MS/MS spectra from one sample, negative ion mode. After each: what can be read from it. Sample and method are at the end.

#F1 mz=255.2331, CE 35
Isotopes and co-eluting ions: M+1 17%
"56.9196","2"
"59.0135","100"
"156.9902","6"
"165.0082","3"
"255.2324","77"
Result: Ion C16H31O2-, likely [M-H]- of C16H32O2; structure open. Confidence 0.70. RT 12.5 min.
Chance of each structure for C16H32O2 [M-H]-: tetradecan-2-yl acetate, CCCCCCCCCCCCC(C)OC(C)=O 5%; Tetradecyl acetate, CCCCCCCCCCCCCCOC(C)=O 5%; tetradecan-6-yl acetate, CCCCCCCCC(CCCCC)OC(C)=O 3%; something else 87%
Peaks: m/z 59.0135 C2H3O2-; m/z 255.2324 C16H31O2- precursor

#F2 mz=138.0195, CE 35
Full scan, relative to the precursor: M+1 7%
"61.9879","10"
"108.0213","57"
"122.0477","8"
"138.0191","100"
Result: Composition C6H4NO3-; not identified further. RT 12.5 min.

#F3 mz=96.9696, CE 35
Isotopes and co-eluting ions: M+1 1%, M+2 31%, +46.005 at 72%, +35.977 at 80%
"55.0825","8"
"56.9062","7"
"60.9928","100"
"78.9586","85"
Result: Ion CH2ClO3-, likely [M-H]- of CH3ClO3; structure open. This scan alone may not settle the call. Confidence 0.80. RT 12.5 min.
Chance of each structure: chloromethanetriol, OC(O)(O)Cl as [M-H]- 21%; Carbonic acid, O=C(O)O as [M+Cl]- 6%; something else 73%
Peaks: m/z 60.9928 CHO3- (loss of HCl); m/z 78.9586 CClO2- (loss of H2O)

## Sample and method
Organism: Vibrio cholerae
MS platform: Thermo Fusion Orbitrap
Material: bacterial cells
Strain: N16961 background
Method: hilic neg
Sample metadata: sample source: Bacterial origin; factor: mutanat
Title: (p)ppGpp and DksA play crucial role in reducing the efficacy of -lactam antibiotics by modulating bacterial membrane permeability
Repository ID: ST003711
